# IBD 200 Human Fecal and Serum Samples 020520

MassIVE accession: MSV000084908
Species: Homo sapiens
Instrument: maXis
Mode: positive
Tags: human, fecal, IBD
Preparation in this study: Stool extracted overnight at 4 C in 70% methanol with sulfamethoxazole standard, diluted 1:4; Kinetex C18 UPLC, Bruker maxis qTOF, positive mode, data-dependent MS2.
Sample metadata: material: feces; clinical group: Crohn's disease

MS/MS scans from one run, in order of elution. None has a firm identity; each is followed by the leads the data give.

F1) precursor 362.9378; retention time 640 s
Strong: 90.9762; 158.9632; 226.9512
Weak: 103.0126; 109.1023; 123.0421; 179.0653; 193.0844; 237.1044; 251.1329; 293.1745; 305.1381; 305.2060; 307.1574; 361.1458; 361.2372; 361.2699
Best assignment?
Likely inorganic or metal-containing ion.

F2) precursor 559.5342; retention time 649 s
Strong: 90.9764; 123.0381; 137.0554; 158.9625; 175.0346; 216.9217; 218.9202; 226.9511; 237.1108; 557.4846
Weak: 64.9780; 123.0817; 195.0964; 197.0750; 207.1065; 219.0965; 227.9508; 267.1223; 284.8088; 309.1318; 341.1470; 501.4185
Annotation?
Likely inorganic or metal-containing ion. This scan alone may not settle the call.

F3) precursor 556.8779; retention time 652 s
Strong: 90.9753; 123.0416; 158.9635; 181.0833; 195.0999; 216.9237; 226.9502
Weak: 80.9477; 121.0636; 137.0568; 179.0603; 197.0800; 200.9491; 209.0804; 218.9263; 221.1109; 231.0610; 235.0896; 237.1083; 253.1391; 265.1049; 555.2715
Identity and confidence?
Likely inorganic or metal-containing ion. This scan alone may not settle the call.

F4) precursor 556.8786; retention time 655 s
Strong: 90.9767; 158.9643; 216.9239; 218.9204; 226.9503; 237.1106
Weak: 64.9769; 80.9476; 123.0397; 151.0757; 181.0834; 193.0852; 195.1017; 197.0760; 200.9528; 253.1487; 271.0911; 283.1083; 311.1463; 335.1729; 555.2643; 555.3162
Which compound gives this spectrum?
Likely inorganic or metal-containing ion. This scan alone may not settle the call.

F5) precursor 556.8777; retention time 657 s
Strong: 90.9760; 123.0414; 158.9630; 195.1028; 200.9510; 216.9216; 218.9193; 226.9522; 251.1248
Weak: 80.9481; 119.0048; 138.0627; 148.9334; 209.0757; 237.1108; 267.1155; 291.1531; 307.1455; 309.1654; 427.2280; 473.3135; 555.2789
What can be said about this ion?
Likely inorganic or metal-containing ion. This scan alone may not settle the call.

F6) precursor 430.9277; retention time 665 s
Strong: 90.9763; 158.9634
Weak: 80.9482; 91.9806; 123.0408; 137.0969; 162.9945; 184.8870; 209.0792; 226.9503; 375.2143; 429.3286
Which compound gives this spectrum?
Likely inorganic or metal-containing ion.

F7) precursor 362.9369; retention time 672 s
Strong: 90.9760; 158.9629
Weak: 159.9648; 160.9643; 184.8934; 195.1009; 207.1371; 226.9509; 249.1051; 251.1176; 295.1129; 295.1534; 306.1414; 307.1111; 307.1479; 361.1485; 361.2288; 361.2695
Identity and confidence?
Likely inorganic or metal-containing ion.

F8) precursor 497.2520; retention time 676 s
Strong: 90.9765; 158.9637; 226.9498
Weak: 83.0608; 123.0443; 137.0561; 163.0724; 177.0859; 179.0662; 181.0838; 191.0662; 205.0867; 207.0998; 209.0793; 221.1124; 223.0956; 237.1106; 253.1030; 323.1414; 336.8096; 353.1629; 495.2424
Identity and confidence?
Reads as magnesium adduct ion (MgC18H39N3O11+).

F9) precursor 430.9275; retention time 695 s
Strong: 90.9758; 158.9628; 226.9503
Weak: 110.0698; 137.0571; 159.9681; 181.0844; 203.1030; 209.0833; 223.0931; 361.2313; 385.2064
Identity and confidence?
Likely inorganic or metal-containing ion.

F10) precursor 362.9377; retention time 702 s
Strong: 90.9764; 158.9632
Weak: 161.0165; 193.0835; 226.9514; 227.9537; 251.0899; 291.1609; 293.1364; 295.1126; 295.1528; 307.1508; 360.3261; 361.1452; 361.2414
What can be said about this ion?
Likely inorganic or metal-containing ion.

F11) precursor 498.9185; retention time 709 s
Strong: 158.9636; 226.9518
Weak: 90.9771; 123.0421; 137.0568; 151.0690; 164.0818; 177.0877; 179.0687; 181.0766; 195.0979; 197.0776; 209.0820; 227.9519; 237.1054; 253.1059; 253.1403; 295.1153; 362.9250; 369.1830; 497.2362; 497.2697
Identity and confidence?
Likely inorganic or metal-containing ion.

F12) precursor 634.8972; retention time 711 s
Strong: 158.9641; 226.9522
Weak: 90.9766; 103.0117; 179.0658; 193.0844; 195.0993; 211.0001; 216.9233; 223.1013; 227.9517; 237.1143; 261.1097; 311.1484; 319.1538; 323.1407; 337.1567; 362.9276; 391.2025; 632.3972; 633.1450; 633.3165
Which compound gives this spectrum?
Likely inorganic or metal-containing ion.

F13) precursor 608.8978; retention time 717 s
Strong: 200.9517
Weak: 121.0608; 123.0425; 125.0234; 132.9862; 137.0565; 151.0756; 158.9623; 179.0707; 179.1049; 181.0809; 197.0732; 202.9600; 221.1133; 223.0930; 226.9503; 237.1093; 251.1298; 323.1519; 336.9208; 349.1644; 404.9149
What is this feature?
Likely inorganic or metal-containing ion. This scan alone may not settle the call.

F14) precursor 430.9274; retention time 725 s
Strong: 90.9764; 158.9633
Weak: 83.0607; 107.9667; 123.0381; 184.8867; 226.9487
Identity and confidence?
Likely inorganic or metal-containing ion.

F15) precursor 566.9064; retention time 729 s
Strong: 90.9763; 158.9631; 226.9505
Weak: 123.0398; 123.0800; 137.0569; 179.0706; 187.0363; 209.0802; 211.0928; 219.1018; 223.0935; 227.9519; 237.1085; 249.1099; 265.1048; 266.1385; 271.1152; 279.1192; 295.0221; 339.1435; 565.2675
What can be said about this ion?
Likely inorganic or metal-containing ion.

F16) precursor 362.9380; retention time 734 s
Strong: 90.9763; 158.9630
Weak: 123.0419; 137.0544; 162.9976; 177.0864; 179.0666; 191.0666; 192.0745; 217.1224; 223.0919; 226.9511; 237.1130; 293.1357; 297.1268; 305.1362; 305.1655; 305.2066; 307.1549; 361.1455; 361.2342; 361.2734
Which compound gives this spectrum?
Likely inorganic or metal-containing ion.

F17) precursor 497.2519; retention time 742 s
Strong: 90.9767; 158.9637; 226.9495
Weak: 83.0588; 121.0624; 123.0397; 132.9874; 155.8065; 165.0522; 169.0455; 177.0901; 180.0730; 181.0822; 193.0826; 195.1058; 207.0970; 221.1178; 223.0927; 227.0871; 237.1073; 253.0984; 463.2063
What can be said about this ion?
Reads as magnesium adduct ion (MgC18H39N3O11+).

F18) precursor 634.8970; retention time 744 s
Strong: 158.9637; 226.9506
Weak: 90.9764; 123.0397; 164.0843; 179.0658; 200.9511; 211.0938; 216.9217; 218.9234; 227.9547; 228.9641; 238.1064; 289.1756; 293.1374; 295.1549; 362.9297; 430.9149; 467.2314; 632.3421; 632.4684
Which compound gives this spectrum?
Likely inorganic or metal-containing ion.

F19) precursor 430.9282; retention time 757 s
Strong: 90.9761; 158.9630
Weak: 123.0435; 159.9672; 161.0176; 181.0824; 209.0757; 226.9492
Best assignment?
Likely inorganic or metal-containing ion.

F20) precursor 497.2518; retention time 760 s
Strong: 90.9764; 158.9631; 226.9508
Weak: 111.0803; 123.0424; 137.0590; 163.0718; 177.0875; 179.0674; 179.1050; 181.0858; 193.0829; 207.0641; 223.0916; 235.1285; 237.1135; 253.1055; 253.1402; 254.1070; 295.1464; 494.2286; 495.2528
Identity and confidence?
Reads as magnesium adduct ion (MgC18H39N3O11+).

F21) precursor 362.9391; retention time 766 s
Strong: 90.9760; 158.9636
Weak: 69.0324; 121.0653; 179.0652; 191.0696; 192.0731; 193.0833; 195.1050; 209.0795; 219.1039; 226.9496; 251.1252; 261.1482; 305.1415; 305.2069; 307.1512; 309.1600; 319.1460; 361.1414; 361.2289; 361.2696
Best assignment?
Likely inorganic or metal-containing ion. This scan alone may not settle the call.

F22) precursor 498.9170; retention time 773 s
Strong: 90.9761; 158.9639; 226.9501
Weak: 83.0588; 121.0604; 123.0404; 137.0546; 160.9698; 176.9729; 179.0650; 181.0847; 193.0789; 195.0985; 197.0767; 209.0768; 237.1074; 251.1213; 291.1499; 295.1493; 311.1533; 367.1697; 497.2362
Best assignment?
Likely inorganic or metal-containing ion.
